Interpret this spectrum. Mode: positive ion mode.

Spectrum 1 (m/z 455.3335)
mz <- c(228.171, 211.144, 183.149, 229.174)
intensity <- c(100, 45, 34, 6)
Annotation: Possibly a dimer of the ion at 228.171. Elutes at 63 s.

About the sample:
Sample origin: Streptomyces sp.
Acquired on: Q Exactive
Preparation in this study: Strains grown 14 days at 28 C on solid ISP-2 in 96-deep-well plates, extracted with methanol by sonication, dried, redissolved in 50% methanol. Kinetex C18 UHPLC, Q Exactive, positive mode DDA.
Method: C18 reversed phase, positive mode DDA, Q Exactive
Time: 14 days
Material: culture extract
Medium: ISP-2 agar
Extract: methanol
Title: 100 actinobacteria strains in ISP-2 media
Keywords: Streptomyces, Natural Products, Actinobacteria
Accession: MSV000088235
